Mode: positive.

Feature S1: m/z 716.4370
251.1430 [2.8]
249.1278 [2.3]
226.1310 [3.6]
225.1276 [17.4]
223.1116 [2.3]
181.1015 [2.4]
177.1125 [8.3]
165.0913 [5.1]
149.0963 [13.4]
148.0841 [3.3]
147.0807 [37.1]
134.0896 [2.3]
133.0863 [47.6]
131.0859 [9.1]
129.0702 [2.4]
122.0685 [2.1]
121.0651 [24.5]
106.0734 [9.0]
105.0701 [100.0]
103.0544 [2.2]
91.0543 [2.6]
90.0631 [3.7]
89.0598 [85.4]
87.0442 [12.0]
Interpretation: Tentative composition C40H62NO10+. Estimated probability 0.57. Elutes at 333 s.
Peaks: m/z 87.0442 C4H7O2+; m/z 105.0701 C8H9+; m/z 121.0651 C8H9O+; m/z 131.0859 C10H11+; m/z 147.0807 C10H11O+; m/z 149.0963 C10H13O+; m/z 165.0913 C10H13O2+; m/z 225.1276 C16H17O+

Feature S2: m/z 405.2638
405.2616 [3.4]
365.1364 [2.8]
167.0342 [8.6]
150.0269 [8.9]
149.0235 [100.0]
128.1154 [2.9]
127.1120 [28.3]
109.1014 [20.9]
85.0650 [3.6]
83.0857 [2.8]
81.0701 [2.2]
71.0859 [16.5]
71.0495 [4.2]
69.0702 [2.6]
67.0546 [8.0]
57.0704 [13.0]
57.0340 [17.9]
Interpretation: C24H37O5+; most likely C24H36O5 as [M+H]+. No structure assigned. Likely class: Benzene and substituted derivatives. Estimated probability 0.70. Elutes at 334 s.
Peaks: m/z 57.0340 C3H5O+; m/z 57.0704 C4H9+; m/z 67.0546 C5H7+; m/z 71.0495 C4H7O+; m/z 71.0859 C5H11+; m/z 109.1014 C8H13+; m/z 127.1120 C8H15O+; m/z 149.0235 C8H5O3+; m/z 167.0342 C8H7O4+; m/z 405.2616 C24H37O5+ (precursor)

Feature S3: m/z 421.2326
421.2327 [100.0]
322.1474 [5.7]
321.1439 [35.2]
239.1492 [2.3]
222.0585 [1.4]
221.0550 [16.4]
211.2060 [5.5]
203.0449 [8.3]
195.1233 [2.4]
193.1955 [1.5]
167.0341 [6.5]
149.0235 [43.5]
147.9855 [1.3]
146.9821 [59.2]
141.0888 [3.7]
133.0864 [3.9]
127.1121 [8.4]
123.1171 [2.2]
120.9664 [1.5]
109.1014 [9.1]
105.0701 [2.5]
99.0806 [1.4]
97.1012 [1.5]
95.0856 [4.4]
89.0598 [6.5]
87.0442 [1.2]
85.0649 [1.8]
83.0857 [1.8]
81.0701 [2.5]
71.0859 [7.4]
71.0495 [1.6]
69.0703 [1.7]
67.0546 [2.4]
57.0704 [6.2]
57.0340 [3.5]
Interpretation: [M+Na]+ of C18H39O7P, probably Tri(butoxyethyl)phosphate, CCCCOCCOP(=O)(OCCOCCCC)OCCOCCCC. Estimated probability 0.84. Elutes at 335 s.
Candidates for C18H39O7P [M+Na]+, with the chance of each: Tri(butoxyethyl)phosphate, CCCCOCCOP(=O)(OCCOCCCC)OCCOCCCC 0.84; something else 0.16
Peaks: m/z 57.0340 C3H5O+; m/z 57.0704 C4H9+ from *CCCC; m/z 71.0859 C5H11+; m/z 81.0701 C6H9+; m/z 89.0598 C4H9O2+; m/z 95.0856 C7H11+; m/z 105.0701 C8H9+; m/z 109.1014 C8H13+; m/z 127.1121 C8H15O+; m/z 133.0864 C6H13O3+; m/z 141.0888 C6H14NaO2+; m/z 146.9821 C2H5NaO4P+; m/z 203.0449 C6H13NaO4P+; m/z 211.2060 C14H27O+; m/z 221.0550 C6H15NaO5P+; m/z 321.1439 C12H27NaO6P+ (C6H12O lost); m/z 421.2327 C18H39NaO7P+ (precursor)

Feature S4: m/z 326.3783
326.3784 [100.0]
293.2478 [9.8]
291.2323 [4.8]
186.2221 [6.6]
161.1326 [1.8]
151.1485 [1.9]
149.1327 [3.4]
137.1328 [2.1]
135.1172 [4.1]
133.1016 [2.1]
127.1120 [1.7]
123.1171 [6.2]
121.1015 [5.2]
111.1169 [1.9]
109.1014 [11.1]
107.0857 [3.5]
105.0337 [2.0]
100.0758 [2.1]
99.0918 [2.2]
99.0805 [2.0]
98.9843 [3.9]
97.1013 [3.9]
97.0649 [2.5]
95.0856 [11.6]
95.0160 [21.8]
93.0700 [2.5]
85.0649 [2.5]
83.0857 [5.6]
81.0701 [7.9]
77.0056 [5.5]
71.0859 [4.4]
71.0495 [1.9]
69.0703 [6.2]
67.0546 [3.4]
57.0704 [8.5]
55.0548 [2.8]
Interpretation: Tentative composition C22H48N+. A better scan would help confirm this. Elutes at 338 s.

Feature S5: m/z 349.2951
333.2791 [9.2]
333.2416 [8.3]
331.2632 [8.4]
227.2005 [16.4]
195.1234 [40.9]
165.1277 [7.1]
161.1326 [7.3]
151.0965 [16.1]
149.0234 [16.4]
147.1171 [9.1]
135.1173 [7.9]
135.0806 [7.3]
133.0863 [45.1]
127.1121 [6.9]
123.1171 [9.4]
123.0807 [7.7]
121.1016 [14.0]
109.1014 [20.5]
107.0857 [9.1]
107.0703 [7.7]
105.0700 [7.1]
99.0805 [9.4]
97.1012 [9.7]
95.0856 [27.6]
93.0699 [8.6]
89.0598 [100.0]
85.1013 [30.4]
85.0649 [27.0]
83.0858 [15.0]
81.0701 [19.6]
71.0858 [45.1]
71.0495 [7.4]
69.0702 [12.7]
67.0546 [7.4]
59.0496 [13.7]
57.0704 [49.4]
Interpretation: [M+H]+ of C19H40O5; a weak lead is 2-[2-[2-(2-undecoxyethoxy)ethoxy]ethoxy]ethanol, CCCCCCCCCCCOCCOCCOCCOCCO or something close to it. Estimated probability 0.50. Elutes at 339 s.
Candidates for C19H40O5 [M+H]+, with the chance of each: 2-[2-[2-(2-undecoxyethoxy)ethoxy]ethoxy]ethanol, CCCCCCCCCCCOCCOCCOCCOCCO 0.43; something else 0.57
Peaks: m/z 57.0704 C4H9+; m/z 59.0496 C3H7O+; m/z 67.0546 C5H7+; m/z 69.0702 C5H9+; m/z 71.0495 C4H7O+; m/z 71.0858 C5H11+; m/z 81.0701 C6H9+; m/z 83.0858 C6H11+; m/z 85.0649 C5H9O+; m/z 85.1013 C6H13+; m/z 93.0699 C7H9+; m/z 95.0856 C7H11+; m/z 97.1012 C7H13+; m/z 99.0805 C6H11O+; m/z 105.0700 C8H9+; m/z 107.0703 C4H11O3+; m/z 107.0857 C8H11+; m/z 109.1014 C8H13+; m/z 123.0807 C8H11O+; m/z 123.1171 C9H15+; m/z 127.1121 C8H15O+; m/z 135.0806 C9H11O+; m/z 135.1173 C10H15+; m/z 147.1171 C11H15+; m/z 151.0965 C6H15O4+ (C13H26O lost); m/z 161.1326 C12H17+ (C7H24O5 lost); m/z 165.1277 C11H17O+ (C8H24O4 lost); m/z 195.1234 C8H19O5+ (C11H22 lost)

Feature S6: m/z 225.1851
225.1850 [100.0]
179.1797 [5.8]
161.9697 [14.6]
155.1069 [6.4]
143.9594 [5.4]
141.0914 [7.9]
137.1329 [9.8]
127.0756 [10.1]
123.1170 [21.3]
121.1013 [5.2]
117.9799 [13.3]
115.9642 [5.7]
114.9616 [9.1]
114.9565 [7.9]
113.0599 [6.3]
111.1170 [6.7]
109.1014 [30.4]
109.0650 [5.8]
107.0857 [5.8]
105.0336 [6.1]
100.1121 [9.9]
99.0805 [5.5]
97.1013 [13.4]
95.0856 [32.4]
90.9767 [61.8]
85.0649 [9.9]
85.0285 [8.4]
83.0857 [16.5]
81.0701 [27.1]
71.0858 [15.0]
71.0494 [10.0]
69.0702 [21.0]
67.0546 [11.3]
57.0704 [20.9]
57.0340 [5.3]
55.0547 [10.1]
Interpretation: Tentative composition C14H25O2+. Estimated probability 0.79. Elutes at 340 s.
Peaks: m/z 55.0547 C4H7+ (C10H18O2 lost); m/z 57.0340 C3H5O+ (C11H20O lost); m/z 57.0704 C4H9+ (C10H16O2 lost); m/z 67.0546 C5H7+ (C9H18O2 lost); m/z 69.0702 C5H9+ (C9H16O2 lost); m/z 71.0494 C4H7O+ (C10H18O lost); m/z 71.0858 C5H11+ (C9H14O2 lost); m/z 81.0701 C6H9+ (C8H16O2 lost); m/z 83.0857 C6H11+ (C8H14O2 lost); m/z 85.0285 C4H5O2+ (C10H20 lost); m/z 85.0649 C5H9O+ (C9H16O lost); m/z 95.0856 C7H11+ (C7H14O2 lost); m/z 97.1013 C7H13+ (C7H12O2 lost); m/z 99.0805 C6H11O+ (C8H14O lost); m/z 107.0857 C8H11+ (C6H14O2 lost); m/z 109.0650 C7H9O+ (C7H16O lost); m/z 109.1014 C8H13+ (C6H12O2 lost); m/z 111.1170 C8H15+ (C6H10O2 lost); m/z 113.0599 C6H9O2+ (C8H16 lost); m/z 123.1170 C9H15+ (C5H10O2 lost); m/z 127.0756 C7H11O2+ (C7H14 lost); m/z 137.1329 C10H17+ (C4H8O2 lost); m/z 141.0914 C8H13O2+ (C6H12 lost); m/z 155.1069 C9H15O2+ (C5H10 lost); m/z 179.1797 C13H23+ (CH2O2 lost); m/z 225.1850 C14H25O2+ (precursor)

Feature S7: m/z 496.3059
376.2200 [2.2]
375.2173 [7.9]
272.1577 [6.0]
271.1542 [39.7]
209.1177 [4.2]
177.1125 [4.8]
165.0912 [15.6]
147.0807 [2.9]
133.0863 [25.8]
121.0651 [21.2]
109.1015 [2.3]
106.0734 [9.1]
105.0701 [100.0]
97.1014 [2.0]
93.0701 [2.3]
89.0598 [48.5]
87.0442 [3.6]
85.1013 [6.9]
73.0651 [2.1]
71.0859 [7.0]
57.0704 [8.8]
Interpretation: By mass alone: 133.0863 C6H13O3+, 121.0651 C8H9O+, 105.0701 C8H9+, 89.0598 C4H9O2+, 85.1013 C6H13+, 71.0859 C5H11+, 57.0704 C4H9+. Elutes at 342 s.

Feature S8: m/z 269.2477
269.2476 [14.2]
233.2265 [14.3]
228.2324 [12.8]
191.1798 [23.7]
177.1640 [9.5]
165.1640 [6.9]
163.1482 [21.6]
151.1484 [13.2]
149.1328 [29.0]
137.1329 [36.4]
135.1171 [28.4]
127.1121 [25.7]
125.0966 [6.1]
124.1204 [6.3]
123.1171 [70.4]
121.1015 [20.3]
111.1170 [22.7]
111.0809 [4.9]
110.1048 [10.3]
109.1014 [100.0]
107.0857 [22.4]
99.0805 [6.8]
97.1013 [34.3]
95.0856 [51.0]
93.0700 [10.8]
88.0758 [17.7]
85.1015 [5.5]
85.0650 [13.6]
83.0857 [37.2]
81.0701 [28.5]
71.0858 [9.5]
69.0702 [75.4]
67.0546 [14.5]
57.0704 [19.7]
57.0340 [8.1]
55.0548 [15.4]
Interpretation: C17H33O2+; most likely C17H32O2 as [M+H]+. No structure assigned. Estimated probability 0.86. Elutes at 343 s.
Candidates for C17H32O2 [M+H]+, with the chance of each: CC(O)CC1C(C)(O)CCC2C(C)(C)CCCC21C 0.16; something else 0.84
Peaks: m/z 55.0548 C4H7+; m/z 57.0340 C3H5O+; m/z 57.0704 C4H9+; m/z 67.0546 C5H7+; m/z 69.0702 C5H9+; m/z 71.0858 C5H11+ (C12H22O2 lost); m/z 81.0701 C6H9+ (C11H24O2 lost); m/z 83.0857 C6H11+ (C11H22O2 lost); m/z 85.0650 C5H9O+ (C12H24O lost); m/z 85.1015 C6H13+ (C11H20O2 lost); m/z 93.0700 C7H9+ (C10H24O2 lost); m/z 95.0856 C7H11+ (C10H22O2 lost); m/z 97.1013 C7H13+ (C10H20O2 lost); m/z 99.0805 C6H11O+ (C11H22O lost); m/z 107.0857 C8H11+ (C9H22O2 lost); m/z 109.1014 C8H13+ (C9H20O2 lost); m/z 111.0809 C7H11O+ (C10H22O lost); m/z 111.1170 C8H15+ (C9H18O2 lost); m/z 123.1171 C9H15+ (C8H18O2 lost); m/z 125.0966 C8H13O+ (C9H20O lost); m/z 127.1121 C8H15O+ (C9H18O lost); m/z 135.1171 C10H15+ (C7H18O2 lost); m/z 137.1329 C10H17+ (C7H16O2 lost); m/z 151.1484 C11H19+ (C6H14O2 lost); m/z 165.1640 C12H21+ (C5H12O2 lost); m/z 191.1798 C14H23+ (C3H10O2 lost); m/z 233.2265 C17H29+ (2 H2O lost); m/z 269.2476 C17H33O2+ (precursor)

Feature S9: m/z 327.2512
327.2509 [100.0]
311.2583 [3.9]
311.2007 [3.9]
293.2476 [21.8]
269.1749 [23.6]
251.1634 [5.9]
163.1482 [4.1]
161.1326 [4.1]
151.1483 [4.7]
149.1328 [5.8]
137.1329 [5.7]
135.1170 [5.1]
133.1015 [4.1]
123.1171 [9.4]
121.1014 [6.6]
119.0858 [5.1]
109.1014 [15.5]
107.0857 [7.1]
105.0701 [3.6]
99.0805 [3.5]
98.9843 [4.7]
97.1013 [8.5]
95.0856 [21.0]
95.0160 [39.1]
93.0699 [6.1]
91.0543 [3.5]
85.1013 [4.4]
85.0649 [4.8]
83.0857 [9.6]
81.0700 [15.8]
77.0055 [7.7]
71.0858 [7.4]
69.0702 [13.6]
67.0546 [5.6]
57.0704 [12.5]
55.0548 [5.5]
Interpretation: Ion formula C17H36NaO4+; adduct and structure open. Likely class: Organooxygen compounds. Another ion of the same compound would help confirm this. Estimated probability 0.94. Elutes at 344 s.
Peaks: m/z 55.0548 C4H7+; m/z 57.0704 C4H9+; m/z 67.0546 C5H7+; m/z 69.0702 C5H9+; m/z 71.0858 C5H11+; m/z 81.0700 C6H9+; m/z 83.0857 C6H11+; m/z 85.0649 C5H9O+; m/z 85.1013 C6H13+; m/z 91.0543 C7H7+; m/z 93.0699 C7H9+; m/z 95.0856 C7H11+; m/z 97.1013 C7H13+; m/z 99.0805 C6H11O+; m/z 105.0701 C8H9+; m/z 107.0857 C8H11+; m/z 109.1014 C8H13+; m/z 119.0858 C9H11+; m/z 123.1171 C9H15+; m/z 133.1015 C10H13+ (C7H23NaO4 lost); m/z 135.1170 C10H15+ (C7H21NaO4 lost); m/z 137.1329 C10H17+ (C7H19NaO4 lost); m/z 149.1328 C11H17+ (C6H19NaO4 lost); m/z 151.1483 C11H19+ (C6H17NaO4 lost); m/z 161.1326 C12H17+ (C5H19NaO4 lost); m/z 163.1482 C12H19+ (C5H17NaO4 lost); m/z 327.2509 C17H36NaO4+ (precursor)

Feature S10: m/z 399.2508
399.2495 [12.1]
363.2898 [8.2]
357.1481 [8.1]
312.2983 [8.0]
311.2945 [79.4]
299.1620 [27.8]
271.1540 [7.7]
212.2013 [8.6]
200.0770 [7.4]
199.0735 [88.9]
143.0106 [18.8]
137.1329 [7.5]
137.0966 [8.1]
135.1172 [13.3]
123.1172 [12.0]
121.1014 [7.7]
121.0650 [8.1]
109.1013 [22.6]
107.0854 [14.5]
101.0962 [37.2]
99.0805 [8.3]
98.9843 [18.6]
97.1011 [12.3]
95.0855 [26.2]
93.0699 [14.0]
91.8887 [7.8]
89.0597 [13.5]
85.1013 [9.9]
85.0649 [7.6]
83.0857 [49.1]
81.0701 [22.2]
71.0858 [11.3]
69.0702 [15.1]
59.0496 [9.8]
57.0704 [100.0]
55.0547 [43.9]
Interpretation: [M+H]+ of C18H39O7P; a weak lead is Tri(butoxyethyl)phosphate, CCCCOCCOP(=O)(OCCOCCCC)OCCOCCCC or something close to it. Estimated probability 0.52. Elutes at 345 s.
Candidates for C18H39O7P [M+H]+, with the chance of each: Tri(butoxyethyl)phosphate, CCCCOCCOP(=O)(OCCOCCCC)OCCOCCCC 0.41; something else 0.59
Peaks: m/z 55.0547 C4H7+; m/z 57.0704 C4H9+; m/z 59.0496 C3H7O+; m/z 69.0702 C5H9+; m/z 71.0858 C5H11+; m/z 81.0701 C6H9+; m/z 83.0857 C6H11+; m/z 85.0649 C5H9O+; m/z 85.1013 C6H13+; m/z 89.0597 C4H9O2+; m/z 93.0699 C7H9+; m/z 95.0855 C7H11+; m/z 97.1011 C7H13+; m/z 98.9843 H4O4P+; m/z 99.0805 C6H11O+; m/z 101.0962 C6H13O+; m/z 107.0854 C8H11+; m/z 109.1013 C8H13+; m/z 121.0650 C8H9O+; m/z 123.1172 C9H15+; m/z 135.1172 C10H15+; m/z 137.0966 C9H13O+; m/z 137.1329 C10H17+; m/z 143.0106 C2H8O5P+; m/z 199.0735 C6H16O5P+; m/z 299.1620 C12H28O6P+ (C6H12O lost); m/z 399.2495 C18H40O7P+ (precursor)

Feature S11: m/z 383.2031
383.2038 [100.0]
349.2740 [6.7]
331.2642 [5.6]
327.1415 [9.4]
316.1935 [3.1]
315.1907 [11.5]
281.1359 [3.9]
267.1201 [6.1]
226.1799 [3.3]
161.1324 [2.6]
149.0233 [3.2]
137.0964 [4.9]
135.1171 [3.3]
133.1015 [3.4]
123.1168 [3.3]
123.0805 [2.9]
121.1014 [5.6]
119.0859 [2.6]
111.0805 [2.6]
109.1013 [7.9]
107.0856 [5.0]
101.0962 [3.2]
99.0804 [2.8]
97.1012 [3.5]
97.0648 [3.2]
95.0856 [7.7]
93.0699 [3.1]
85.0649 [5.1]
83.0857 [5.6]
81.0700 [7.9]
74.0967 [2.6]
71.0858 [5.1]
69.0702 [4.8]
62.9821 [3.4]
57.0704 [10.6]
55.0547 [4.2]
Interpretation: Losses from the precursor: C4H8 to 327.1415. By mass alone: 161.1324 C12H17+, 137.0964 C9H13O+, 135.1171 C10H15+, 133.1015 C10H13+, 123.1168 C9H15+, 123.0805 C8H11O+, 119.0859 C9H11+, 111.0805 C7H11O+, 109.1013 C8H13+, 107.0856 C8H11+, 101.0962 C6H13O+, 99.0804 C6H11O+, 97.1012 C7H13+, 97.0648 C6H9O+, 95.0856 C7H11+, 93.0699 C7H9+, 85.0649 C5H9O+, 83.0857 C6H11+, 81.0700 C6H9+, 74.0967 C4H12N+, 71.0858 C5H11+, 69.0702 C5H9+, 57.0704 C4H9+, 55.0547 C4H7+. Elutes at 346 s.

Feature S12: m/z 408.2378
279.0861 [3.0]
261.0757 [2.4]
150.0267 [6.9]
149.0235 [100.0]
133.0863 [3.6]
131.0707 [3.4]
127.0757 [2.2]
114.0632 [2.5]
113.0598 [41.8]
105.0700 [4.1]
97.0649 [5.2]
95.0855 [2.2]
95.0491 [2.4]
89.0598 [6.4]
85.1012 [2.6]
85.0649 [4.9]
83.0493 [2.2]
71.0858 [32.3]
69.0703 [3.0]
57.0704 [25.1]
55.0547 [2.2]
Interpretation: Tentative composition C22H34NO6+. Estimated probability 0.65. Elutes at 348 s.
Peaks: m/z 57.0704 C4H9+; m/z 71.0858 C5H11+; m/z 85.0649 C5H9O+; m/z 97.0649 C6H9O+; m/z 105.0700 C8H9+; m/z 113.0598 C6H9O2+; m/z 149.0235 C8H5O3+

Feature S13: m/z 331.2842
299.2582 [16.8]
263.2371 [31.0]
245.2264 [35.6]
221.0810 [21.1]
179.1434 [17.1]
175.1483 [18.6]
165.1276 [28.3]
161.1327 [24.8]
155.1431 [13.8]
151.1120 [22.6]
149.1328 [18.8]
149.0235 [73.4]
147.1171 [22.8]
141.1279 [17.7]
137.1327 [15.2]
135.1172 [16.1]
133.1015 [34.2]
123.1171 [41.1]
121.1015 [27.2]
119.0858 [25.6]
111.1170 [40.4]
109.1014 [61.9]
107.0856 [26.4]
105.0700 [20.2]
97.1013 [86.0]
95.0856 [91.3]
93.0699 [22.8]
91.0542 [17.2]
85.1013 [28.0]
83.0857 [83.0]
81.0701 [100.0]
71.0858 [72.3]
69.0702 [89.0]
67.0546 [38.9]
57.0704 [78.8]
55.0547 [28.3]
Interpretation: [M+H]+ of C19H38O4; a weak lead is methyl 10,18-dihydroxyoctadecanoate, COC(=O)CCCCCCCCC(O)CCCCCCCCO or something close to it. Estimated probability 0.51. Elutes at 351 s.
Candidates for C19H38O4 [M+H]+, with the chance of each: methyl 9,18-dihydroxyoctadecanoate, COC(=O)CCCCCCCC(O)CCCCCCCCCO 0.18; methyl 10,18-dihydroxyoctadecanoate, COC(=O)CCCCCCCCC(O)CCCCCCCCO 0.16; methyl 9,10-dihydroxyoctadecanoate, CCCCCCCCC(O)C(O)CCCCCCCC(=O)OC 0.04; something else 0.62
Peaks: m/z 55.0547 C4H7+; m/z 57.0704 C4H9+; m/z 67.0546 C5H7+; m/z 69.0702 C5H9+; m/z 71.0858 C5H11+; m/z 81.0701 C6H9+; m/z 83.0857 C6H11+; m/z 85.1013 C6H13+; m/z 91.0542 C7H7+; m/z 93.0699 C7H9+; m/z 95.0856 C7H11+; m/z 97.1013 C7H13+; m/z 105.0700 C8H9+; m/z 107.0856 C8H11+; m/z 109.1014 C8H13+; m/z 111.1170 C8H15+; m/z 119.0858 C9H11+; m/z 123.1171 C9H15+; m/z 133.1015 C10H13+ (C9H26O4 lost); m/z 135.1172 C10H15+ (C9H24O4 lost); m/z 137.1327 C10H17+ (C9H22O4 lost); m/z 141.1279 C9H17O+ (C10H22O3 lost); m/z 147.1171 C11H15+ (C8H24O4 lost); m/z 149.1328 C11H17+ (C8H22O4 lost); m/z 151.1120 C10H15O+ (C9H24O3 lost); m/z 155.1431 C10H19O+ (C9H20O3 lost); m/z 161.1327 C12H17+ (C7H22O4 lost); m/z 165.1276 C11H17O+ (C8H22O3 lost); m/z 175.1483 C13H19+ (C6H20O4 lost); m/z 179.1434 C12H19O+ (C7H20O3 lost); m/z 245.2264 C18H29+ (CH10O4 lost); m/z 263.2371 C18H31O+ (CH8O3 lost); m/z 299.2582 C18H35O3+ (CH4O lost)

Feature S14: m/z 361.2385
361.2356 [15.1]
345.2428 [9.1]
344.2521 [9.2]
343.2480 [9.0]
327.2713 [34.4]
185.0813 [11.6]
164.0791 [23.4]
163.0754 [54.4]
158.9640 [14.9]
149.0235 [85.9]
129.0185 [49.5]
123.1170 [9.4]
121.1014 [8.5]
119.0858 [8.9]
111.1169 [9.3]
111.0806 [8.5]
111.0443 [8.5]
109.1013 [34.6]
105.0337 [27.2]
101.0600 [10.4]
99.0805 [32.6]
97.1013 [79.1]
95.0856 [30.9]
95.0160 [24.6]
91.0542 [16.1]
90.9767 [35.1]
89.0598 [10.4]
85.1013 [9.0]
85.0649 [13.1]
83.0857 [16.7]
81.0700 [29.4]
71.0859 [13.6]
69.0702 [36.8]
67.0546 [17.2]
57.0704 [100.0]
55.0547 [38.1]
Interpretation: C22H33O4+; most likely C22H32O4 as [M+H]+. No structure assigned. Estimated probability 0.80. Elutes at 351 s.
Peaks: m/z 55.0547 C4H7+; m/z 57.0704 C4H9+; m/z 67.0546 C5H7+; m/z 69.0702 C5H9+; m/z 71.0859 C5H11+; m/z 81.0700 C6H9+; m/z 83.0857 C6H11+; m/z 85.0649 C5H9O+; m/z 85.1013 C6H13+; m/z 91.0542 C7H7+; m/z 95.0856 C7H11+; m/z 97.1013 C7H13+; m/z 99.0805 C6H11O+; m/z 101.0600 C5H9O2+; m/z 105.0337 C7H5O+; m/z 109.1013 C8H13+; m/z 111.0443 C6H7O2+; m/z 111.0806 C7H11O+; m/z 111.1169 C8H15+; m/z 119.0858 C9H11+; m/z 123.1170 C9H15+; m/z 129.0185 C5H5O4+; m/z 149.0235 C8H5O3+; m/z 163.0754 C10H11O2+ (C12H22O2 lost); m/z 185.0813 C9H13O4+ (C13H20 lost); m/z 361.2356 C22H33O4+ (precursor)

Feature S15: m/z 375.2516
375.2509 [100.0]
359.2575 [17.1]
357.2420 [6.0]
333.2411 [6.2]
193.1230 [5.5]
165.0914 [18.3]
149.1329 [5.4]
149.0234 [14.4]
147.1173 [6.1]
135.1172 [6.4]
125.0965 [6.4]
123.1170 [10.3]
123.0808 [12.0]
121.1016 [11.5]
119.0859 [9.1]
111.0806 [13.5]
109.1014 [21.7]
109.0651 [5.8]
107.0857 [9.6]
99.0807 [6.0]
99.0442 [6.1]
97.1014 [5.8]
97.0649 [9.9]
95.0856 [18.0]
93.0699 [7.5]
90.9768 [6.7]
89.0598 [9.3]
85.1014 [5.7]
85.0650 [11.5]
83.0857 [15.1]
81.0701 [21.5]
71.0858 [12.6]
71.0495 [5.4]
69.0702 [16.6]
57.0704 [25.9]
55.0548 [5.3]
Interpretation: Tentative composition C21H36NaO4+. Another ion of the same compound would help confirm this. Estimated probability 0.85. Elutes at 355 s.
Peaks: m/z 55.0548 C4H7+; m/z 57.0704 C4H9+; m/z 69.0702 C5H9+; m/z 71.0495 C4H7O+; m/z 71.0858 C5H11+; m/z 81.0701 C6H9+; m/z 83.0857 C6H11+; m/z 85.0650 C5H9O+; m/z 85.1014 C6H13+; m/z 93.0699 C7H9+; m/z 95.0856 C7H11+; m/z 97.0649 C6H9O+; m/z 97.1014 C7H13+; m/z 99.0442 C5H7O2+; m/z 99.0807 C6H11O+; m/z 107.0857 C8H11+; m/z 109.0651 C7H9O+; m/z 109.1014 C8H13+; m/z 111.0806 C7H11O+; m/z 119.0859 C9H11+; m/z 123.0808 C8H11O+; m/z 123.1170 C9H15+; m/z 125.0965 C8H13O+; m/z 135.1172 C10H15+; m/z 147.1173 C11H15+; m/z 149.1329 C11H17+; m/z 165.0914 C10H13O2+; m/z 193.1230 C12H17O2+ (C9H19NaO2 lost); m/z 333.2411 C19H34NaO3+ (C2H2O lost); m/z 375.2509 C21H36NaO4+ (precursor)

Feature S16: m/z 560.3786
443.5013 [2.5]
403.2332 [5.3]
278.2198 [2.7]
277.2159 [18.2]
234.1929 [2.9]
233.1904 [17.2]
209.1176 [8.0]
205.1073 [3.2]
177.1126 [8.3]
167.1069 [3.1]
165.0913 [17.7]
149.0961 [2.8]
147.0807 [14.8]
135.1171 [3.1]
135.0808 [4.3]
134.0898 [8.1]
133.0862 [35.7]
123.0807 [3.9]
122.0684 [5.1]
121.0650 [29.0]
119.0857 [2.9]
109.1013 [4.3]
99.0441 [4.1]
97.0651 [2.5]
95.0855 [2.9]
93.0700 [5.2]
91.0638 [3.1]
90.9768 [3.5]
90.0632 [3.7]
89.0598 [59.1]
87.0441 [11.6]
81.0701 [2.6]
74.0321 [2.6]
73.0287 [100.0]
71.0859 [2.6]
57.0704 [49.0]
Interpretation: C29H54NO9+; most likely C29H50O9 as [M+NH4]+. No structure assigned. Likely class: Benzene and substituted derivatives. Estimated probability 0.81. Elutes at 356 s.
Candidates for C29H50O9 [M+NH4]+, with the chance of each: CC(C)(C)CC(C)(C)c1ccc(OCCOCCOCCOCCOCCOCCOCCOC=O)cc1 (in silico) 0.16; something else 0.84
Peaks: m/z 57.0704 C4H9+; m/z 73.0287 C3H5O2+; m/z 87.0441 C4H7O2+; m/z 89.0598 C4H9O2+; m/z 93.0700 C7H9+; m/z 99.0441 C5H7O2+; m/z 109.1013 C8H13+; m/z 121.0650 C8H9O+; m/z 133.0862 C6H13O3+; m/z 135.0808 C9H11O+; m/z 147.0807 C10H11O+; m/z 165.0913 C10H13O2+; m/z 177.1126 C8H17O4+; m/z 209.1176 C12H17O3+; m/z 233.1904 C16H25O+; m/z 277.2159 C18H29O2+; m/z 403.2332 C20H35O8+ (C9H19NO lost)

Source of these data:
Mass spectrometer: Q Exactive
Run type: blank
Study: Mono-Colonized GF Reporter Mice
